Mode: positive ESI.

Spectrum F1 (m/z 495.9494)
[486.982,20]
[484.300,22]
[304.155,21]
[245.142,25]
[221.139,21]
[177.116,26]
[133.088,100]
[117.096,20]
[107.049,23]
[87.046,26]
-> Low-mass fragments fit 87.046 C4H7O2+. RT 3.6 min.

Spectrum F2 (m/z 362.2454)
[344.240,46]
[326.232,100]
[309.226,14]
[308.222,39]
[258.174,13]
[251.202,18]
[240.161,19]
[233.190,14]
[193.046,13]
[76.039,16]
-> Low-mass fragments fit 76.039 C2H6NO2+. RT 3.6 min.

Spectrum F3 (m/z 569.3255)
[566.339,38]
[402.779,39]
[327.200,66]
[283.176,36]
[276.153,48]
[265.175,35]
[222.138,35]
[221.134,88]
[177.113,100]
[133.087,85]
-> No annotation. RT 3.7 min.

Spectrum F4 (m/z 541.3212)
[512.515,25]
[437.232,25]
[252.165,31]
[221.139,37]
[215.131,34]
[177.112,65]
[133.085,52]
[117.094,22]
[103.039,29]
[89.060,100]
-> Tentative composition C25H49O12+. Another ion of the same compound would help confirm this. RT 3.8 min.
Peak formulas, by exact mass: 221.139: C10H21O5+; 177.112: C8H17O4+; 133.085: C6H13O3+; 103.039: C4H7O3+; 89.060: C4H9O2+

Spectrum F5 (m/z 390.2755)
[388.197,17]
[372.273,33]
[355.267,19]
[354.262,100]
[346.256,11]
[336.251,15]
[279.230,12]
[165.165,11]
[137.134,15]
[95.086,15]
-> Low-mass fragments fit 165.165 C12H21+, 95.086 C7H11+. RT 3.9 min.

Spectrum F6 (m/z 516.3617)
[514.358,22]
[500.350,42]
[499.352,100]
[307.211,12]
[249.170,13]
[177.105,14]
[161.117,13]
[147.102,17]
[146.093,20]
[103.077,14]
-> Low-mass fragments fit 103.077 C5H11O2+. RT 3.9 min.

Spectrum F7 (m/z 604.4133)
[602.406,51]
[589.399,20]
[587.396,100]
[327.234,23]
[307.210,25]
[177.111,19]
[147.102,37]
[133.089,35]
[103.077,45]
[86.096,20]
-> Low-mass fragments fit 86.096 C5H12N+. RT 4.0 min.

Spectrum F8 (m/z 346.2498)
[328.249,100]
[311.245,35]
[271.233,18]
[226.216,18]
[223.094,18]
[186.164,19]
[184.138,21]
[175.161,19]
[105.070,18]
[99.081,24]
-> Not annotated. RT 4.4 min.

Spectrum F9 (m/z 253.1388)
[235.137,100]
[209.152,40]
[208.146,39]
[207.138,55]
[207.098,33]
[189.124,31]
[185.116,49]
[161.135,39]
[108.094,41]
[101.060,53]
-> Neutral losses: C2H6O to 207.098, CH2O2 + H2O to 189.124. RT 4.5 min.

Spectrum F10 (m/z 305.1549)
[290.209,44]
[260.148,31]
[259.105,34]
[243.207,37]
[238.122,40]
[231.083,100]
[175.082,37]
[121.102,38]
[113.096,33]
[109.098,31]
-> Low-mass fragments fit 121.102 C9H13+. RT 4.6 min.

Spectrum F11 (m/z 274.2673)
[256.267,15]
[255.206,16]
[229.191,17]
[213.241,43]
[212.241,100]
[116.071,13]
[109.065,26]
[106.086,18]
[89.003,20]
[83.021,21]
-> No confident match or formula. RT 4.8 min.

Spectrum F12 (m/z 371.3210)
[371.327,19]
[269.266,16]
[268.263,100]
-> Tentative composition C21H43N2O3+. RT 5.2 min.
Peak formulas, by exact mass: 371.327: C21H43N2O3+ (precursor); 268.263: C17H34NO+

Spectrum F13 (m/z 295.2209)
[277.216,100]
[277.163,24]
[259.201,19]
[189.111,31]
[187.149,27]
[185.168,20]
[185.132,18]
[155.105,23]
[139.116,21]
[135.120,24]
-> Neutral losses: 2 H2O to 259.201. RT 5.3 min.

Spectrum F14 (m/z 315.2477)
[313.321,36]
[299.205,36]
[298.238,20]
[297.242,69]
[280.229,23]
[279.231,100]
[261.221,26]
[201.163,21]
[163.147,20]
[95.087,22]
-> Low-mass fragments fit 95.087 C7H11+. RT 5.4 min.

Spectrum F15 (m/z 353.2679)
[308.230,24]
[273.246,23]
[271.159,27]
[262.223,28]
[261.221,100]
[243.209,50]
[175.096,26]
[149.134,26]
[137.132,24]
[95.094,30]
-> Tentative composition C21H37O4+. Much of the strong signal is not assigned to this ion. RT 5.5 min.

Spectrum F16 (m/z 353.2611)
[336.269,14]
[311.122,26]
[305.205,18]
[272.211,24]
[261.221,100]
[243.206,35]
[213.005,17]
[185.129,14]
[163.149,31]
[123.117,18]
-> Low-mass fragments fit 163.149 C12H19+, 123.117 C9H15+. RT 5.6 min.

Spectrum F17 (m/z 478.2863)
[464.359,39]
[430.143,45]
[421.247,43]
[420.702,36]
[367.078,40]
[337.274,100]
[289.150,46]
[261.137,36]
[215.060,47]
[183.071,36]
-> Tentative composition C23H45NO7P+. A better scan would help confirm this. Much of the strong signal is not assigned to this ion. RT 5.6 min.

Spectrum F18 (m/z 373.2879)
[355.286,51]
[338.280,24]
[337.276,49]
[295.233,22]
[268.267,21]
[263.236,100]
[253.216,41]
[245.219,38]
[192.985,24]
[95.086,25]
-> Low-mass fragments fit 95.086 C7H11+. RT 5.8 min.

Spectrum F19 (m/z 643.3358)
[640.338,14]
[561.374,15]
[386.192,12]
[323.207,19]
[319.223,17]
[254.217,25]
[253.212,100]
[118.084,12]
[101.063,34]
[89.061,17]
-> Low-mass fragments fit 118.084 C5H12NO2+, 89.061 C4H9O2+. RT 5.8 min.

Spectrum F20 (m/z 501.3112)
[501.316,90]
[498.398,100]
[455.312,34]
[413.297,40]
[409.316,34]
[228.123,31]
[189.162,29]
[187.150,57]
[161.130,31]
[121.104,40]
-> Unassigned. RT 5.9 min.

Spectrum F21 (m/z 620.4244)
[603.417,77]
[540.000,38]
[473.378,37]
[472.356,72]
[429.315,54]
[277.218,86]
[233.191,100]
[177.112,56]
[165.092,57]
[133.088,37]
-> Unassigned. RT 6.2 min.

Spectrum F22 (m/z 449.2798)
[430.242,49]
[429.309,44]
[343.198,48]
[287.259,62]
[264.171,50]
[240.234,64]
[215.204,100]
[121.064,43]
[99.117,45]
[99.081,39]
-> Low-mass fragments fit 99.117 C7H15+. RT 6.2 min.

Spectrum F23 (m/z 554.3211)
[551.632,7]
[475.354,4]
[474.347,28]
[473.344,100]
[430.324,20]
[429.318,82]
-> Candidate ion formulas, none certain: C29H49NO7P+, score 0.17. RT 6.2 min.

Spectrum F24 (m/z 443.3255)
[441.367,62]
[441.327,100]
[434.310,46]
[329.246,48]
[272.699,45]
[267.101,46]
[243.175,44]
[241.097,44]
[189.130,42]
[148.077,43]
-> No annotation. RT 6.8 min.

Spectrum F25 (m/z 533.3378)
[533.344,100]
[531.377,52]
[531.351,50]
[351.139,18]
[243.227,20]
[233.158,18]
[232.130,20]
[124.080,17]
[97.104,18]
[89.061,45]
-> Low-mass fragments fit 89.061 C4H9O2+. RT 7.4 min.

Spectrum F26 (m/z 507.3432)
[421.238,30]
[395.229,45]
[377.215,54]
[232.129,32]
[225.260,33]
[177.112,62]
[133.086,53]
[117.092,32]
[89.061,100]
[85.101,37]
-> Low-mass fragments fit 89.061 C4H9O2+, 85.101 C6H13+. RT 7.7 min.

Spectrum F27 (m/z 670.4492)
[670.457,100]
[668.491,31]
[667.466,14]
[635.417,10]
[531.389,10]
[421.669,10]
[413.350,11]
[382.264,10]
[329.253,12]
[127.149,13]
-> Neutral losses: H2O + NH3 to 635.417. Low-mass fragments fit 127.149 C9H19+. RT 8.1 min.

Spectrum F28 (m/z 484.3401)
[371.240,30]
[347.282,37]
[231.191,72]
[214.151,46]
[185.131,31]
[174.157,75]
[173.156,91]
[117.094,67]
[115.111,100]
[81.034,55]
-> Not annotated. RT 8.1 min.

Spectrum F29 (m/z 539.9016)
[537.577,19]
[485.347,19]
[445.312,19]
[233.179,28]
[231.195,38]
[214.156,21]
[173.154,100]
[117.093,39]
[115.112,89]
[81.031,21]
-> Low-mass fragments fit 117.093 C6H13O2+. RT 8.6 min.

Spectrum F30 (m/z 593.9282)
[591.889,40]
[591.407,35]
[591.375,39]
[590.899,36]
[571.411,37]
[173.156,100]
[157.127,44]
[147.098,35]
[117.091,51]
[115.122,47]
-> Low-mass fragments fit 115.122 C6H15N2+. RT 8.7 min.

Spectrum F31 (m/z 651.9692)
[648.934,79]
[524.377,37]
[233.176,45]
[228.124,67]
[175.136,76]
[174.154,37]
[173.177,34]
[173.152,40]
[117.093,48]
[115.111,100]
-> Low-mass fragments fit 173.177 C8H21N4+, 117.093 C6H13O2+. RT 9.1 min.

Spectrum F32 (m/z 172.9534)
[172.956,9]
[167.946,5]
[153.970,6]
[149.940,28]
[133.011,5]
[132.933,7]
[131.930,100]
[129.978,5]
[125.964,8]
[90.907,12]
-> Reads as inorganic or metal-containing ion. RT 10.0 min.

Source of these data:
Source: Homo sapiens
Mass spectrometer: maXis
Preparation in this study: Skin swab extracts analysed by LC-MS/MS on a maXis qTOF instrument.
Run details: material: skin swab extract
Project: skin swabs
